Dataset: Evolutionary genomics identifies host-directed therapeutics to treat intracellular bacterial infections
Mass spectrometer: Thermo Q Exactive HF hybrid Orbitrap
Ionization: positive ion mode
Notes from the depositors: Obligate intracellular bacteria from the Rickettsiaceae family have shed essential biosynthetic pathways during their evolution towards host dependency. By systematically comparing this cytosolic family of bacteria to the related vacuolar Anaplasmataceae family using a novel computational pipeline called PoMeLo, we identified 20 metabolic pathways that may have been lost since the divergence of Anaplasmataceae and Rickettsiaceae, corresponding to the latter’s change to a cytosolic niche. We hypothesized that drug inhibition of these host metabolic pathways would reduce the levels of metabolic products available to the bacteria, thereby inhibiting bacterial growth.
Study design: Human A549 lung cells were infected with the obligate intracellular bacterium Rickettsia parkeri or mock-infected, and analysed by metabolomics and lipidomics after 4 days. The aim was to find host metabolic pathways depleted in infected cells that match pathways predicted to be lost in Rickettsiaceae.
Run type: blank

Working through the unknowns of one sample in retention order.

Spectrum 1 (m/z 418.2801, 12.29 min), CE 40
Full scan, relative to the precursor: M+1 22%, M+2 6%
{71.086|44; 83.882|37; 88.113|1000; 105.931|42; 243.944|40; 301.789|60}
Tentative composition C21H40NO7+. A better scan would help confirm this.
Annotated peaks: 71.086 C5H11+ | 88.113 C5H14N+

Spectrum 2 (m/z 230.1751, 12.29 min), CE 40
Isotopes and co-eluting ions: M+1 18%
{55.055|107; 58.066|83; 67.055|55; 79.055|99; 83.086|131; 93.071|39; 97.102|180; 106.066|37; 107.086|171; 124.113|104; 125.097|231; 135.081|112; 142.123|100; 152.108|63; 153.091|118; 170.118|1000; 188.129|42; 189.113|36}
Likely formula C12H23NO3 ([M+H]+, ion C12H24NO3+). Class: Fatty Acyls.
Annotated peaks: 55.055 C4H7+ | 58.066 C3H8N+ | 67.055 C5H7+ | 79.055 C6H7+ | 83.086 C6H11+ | 97.102 C7H13+ | 107.086 C8H11+ | 124.113 C8H14N+ | 125.097 C8H13O+ | 135.081 C9H11O+ (C3H13NO2 lost) | 142.123 C8H16NO+ (C4H8O2 lost) | 152.108 C9H14NO+ (C3H10O2 lost) | 153.091 C9H13O2+ (C3H11NO lost) | 170.118 C9H16NO2+ (C3H8O lost) | 188.129 C9H18NO3+ (C3H6 lost)

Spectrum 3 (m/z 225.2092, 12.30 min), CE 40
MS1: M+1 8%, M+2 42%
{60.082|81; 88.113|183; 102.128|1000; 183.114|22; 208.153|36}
Fragments with one fitting formula: 102.128 C6H16N+, 88.113 C5H14N+.

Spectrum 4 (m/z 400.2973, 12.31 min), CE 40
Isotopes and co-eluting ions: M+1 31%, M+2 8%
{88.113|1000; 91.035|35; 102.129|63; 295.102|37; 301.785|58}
Ranked ion formulas (unconfirmed): C22H43NO3P+ 0.17. Fragments with one fitting formula: 102.129 C6H16N+, 88.113 C5H14N+.

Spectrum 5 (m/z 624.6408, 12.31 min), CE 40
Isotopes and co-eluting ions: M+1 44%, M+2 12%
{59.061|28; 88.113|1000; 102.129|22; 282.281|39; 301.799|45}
Ranked ion formulas (unconfirmed): C39H82N3O2+ 0.29. Fragments with one fitting formula: 88.113 C5H14N+.

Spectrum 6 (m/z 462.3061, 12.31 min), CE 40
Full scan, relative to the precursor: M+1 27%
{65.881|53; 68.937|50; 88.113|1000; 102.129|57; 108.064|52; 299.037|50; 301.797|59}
Ranked ion formulas (unconfirmed): C23H44NO8+ 0.59. Fragments with one fitting formula: 102.129 C6H16N+, 88.113 C5H14N+.

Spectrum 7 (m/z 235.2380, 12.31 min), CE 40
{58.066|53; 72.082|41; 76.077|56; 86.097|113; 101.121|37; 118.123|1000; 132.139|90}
Tentative composition C12H31N2O2+. A better scan would help confirm this.
Annotated peaks: 58.066 C3H8N+ | 72.082 C4H10N+ | 76.077 C3H10NO+ | 86.097 C5H12N+ | 118.123 C6H16NO+ | 132.139 C7H18NO+

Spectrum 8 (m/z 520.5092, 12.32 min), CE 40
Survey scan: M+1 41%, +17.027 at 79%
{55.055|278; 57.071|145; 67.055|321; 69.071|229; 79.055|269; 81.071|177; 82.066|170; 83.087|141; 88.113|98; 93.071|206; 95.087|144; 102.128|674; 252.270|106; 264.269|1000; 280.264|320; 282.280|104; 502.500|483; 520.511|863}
Ion formula C34H66NO2+; adduct and structure open.
Annotated peaks: 55.055 C4H7+ | 57.071 C4H9+ | 67.055 C5H7+ | 69.071 C5H9+ | 79.055 C6H7+ | 81.071 C6H9+ | 82.066 C5H8N+ | 83.087 C6H11+ | 88.113 C5H14N+ | 93.071 C7H9+ | 95.087 C7H11+ | 102.128 C6H16N+ | 252.270 C17H34N+ | 502.500 C34H64NO+ (H2O lost) | 520.511 precursor

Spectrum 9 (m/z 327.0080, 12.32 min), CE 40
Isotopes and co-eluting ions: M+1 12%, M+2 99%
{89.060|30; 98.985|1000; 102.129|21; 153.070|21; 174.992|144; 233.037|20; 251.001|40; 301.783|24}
Tentative composition C9H19Cl3O4P+.

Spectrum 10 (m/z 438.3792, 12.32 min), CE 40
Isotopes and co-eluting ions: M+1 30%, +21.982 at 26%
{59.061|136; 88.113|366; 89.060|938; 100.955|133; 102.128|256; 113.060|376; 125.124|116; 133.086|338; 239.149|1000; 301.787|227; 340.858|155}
Ion formula C23H52NO6+; adduct and structure open. Class: Organooxygen compounds.
Annotated peaks: 113.060 C6H9O2+

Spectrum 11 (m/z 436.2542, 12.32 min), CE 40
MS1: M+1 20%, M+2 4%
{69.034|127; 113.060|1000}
Tentatively C=C(C)C(=O)OCCOCCOCCOCCOCCOCCOC(=O)C(=C)C (C20H34O9, [M+NH4]+). Class: Carboxylic acids and derivatives.
Annotated peaks: 69.034 C4H5O+ | 113.060 C6H9O2+
Candidates for C20H34O9 [M+NH4]+, with the chance of each: C=C(C)C(=O)OCCOCCOCCOCCOCCOCCOC(=O)C(=C)C: 0.68 | something else: 0.32

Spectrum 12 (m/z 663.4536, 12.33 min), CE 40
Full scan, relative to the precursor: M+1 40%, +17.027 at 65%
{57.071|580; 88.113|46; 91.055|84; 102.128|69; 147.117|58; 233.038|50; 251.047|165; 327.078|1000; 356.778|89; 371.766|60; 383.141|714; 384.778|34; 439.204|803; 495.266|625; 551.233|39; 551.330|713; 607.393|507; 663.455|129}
Fragments with one fitting formula: 102.128 C6H16N+, 91.055 C7H7+.

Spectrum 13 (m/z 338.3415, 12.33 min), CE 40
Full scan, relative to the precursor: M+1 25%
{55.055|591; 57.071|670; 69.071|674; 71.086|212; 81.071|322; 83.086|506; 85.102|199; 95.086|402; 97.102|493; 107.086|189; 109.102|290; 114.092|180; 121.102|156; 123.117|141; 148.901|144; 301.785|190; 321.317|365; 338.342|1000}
Likely the lipid FA 22:1 amide (C22H43NO, [M+H]+).
Annotated peaks: 55.055 C4H7+ | 57.071 C4H9+ | 69.071 C5H9+ | 71.086 C5H11+ | 81.071 C6H9+ | 83.086 C6H11+ | 85.102 C6H13+ | 95.086 C7H11+ | 97.102 C7H13+ | 107.086 C8H11+ | 109.102 C8H13+ | 114.092 C6H12NO+ | 121.102 C9H13+ | 123.117 C9H15+ | 321.317 C22H41O+ (NH3 lost) | 338.342 precursor

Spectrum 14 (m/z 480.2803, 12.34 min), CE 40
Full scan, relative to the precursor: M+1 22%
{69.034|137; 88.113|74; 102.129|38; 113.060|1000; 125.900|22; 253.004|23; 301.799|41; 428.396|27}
Tentative composition C22H42NO10+. Class: Carboxylic acids and derivatives.
Annotated peaks: 69.034 C4H5O+ | 113.060 C6H9O2+

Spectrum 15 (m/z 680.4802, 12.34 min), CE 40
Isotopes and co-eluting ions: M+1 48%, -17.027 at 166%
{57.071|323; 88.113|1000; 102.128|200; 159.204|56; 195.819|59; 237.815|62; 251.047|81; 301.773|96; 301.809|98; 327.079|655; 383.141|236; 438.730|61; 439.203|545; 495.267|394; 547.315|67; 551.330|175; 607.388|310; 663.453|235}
Tentative composition C42H67NO4P+.
Annotated peaks: 57.071 C4H9+ | 327.079 C18H16O4P+

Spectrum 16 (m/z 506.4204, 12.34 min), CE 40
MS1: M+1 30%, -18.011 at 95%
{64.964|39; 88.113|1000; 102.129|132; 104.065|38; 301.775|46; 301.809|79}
Ranked ion formulas (unconfirmed): C31H56NO4+ 0.82. If right, neutral C31H55NO4, [M+H]+. Under C31H56NO4+: main product ions: 102.129 C6H16N+, 88.113 C5H14N+.

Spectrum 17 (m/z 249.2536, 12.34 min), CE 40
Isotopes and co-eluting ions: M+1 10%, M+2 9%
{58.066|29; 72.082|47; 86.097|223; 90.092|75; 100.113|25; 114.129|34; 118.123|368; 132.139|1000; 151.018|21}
Fragments with one fitting formula: 118.123 C6H16NO+, 90.092 C4H12NO+.

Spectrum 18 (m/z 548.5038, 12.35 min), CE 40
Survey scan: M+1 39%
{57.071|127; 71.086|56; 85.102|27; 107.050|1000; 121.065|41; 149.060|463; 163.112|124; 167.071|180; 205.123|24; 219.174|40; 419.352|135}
[M+NH4]+ of C35H62O3; probably Irganox 1076, CCCCCCCCCCCCCCCCCCOC(=O)CCc1cc(C(C)(C)C)c(O)c(C(C)(C)C)c1 or a near isomer. Class: Fatty Acyls.
Annotated peaks: 57.071 C4H9+ | 71.086 C5H11+ | 107.050 C7H7O+ | 121.065 C8H9O+ | 149.060 C9H9O2+ | 163.112 C11H15O+ | 167.071 C9H11O3+
Candidates for C35H62O3 [M+NH4]+, with the chance of each: Irganox 1076, CCCCCCCCCCCCCCCCCCOC(=O)CCc1cc(C(C)(C)C)c(O)c(C(C)(C)C)c1: 0.82 | something else: 0.18

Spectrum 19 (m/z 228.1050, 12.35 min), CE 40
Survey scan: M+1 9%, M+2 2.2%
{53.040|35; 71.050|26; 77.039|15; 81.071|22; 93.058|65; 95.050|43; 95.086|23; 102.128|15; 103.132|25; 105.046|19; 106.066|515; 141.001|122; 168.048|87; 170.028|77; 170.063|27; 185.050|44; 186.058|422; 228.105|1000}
Reads as metal adduct ion.

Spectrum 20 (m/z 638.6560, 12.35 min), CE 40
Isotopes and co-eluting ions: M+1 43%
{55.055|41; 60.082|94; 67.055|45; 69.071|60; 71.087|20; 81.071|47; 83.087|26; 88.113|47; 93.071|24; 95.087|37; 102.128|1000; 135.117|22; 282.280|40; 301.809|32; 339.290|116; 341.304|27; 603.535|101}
Ranked ion formulas (unconfirmed): C40H84N3O2+ 0.19. Fragments with one fitting formula: 102.128 C6H16N+, 69.071 C5H9+.

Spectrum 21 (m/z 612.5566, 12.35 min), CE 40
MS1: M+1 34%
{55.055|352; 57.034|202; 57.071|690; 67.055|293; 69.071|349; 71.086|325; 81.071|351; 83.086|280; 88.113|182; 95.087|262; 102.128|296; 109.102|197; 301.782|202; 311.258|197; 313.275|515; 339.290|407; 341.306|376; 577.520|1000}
Ion formula C37H74NO5+; adduct and structure open. Class: Glycerolipids.
Annotated peaks: 55.055 C4H7+ | 57.034 C3H5O+ | 57.071 C4H9+ | 67.055 C5H7+ | 69.071 C5H9+ | 71.086 C5H11+ | 81.071 C6H9+ | 83.086 C6H11+ | 95.087 C7H11+ | 109.102 C8H13+ | 313.275 C19H37O3+

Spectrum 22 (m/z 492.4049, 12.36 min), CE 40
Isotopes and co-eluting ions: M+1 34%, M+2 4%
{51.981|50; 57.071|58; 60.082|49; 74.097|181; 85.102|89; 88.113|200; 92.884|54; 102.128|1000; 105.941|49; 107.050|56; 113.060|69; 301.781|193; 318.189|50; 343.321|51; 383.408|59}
Tentative composition C30H54NO4+.
Annotated peaks: 57.071 C4H9+ | 85.102 C6H13+ | 107.050 C7H7O+ | 113.060 C6H9O2+

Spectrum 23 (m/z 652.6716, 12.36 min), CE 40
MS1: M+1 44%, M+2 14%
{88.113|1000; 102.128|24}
Ranked ion formulas (unconfirmed): C41H86N3O2+ 0.56. Fragments with one fitting formula: 88.113 C5H14N+.

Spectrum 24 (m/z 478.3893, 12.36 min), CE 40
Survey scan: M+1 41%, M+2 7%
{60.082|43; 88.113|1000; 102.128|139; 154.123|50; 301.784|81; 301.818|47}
Tentative composition C29H52NO4+. Class: Steroids and steroid derivatives.
Annotated peaks: 60.082 C3H10N+ | 88.113 C5H14N+ | 102.128 C6H16N+ | 154.123 C9H16NO+

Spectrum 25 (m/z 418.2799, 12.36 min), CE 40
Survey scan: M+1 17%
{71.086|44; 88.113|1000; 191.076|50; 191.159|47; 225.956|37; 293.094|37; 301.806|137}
Tentative composition C21H40NO7+.
Annotated peaks: 71.086 C5H11+ | 88.113 C5H14N+
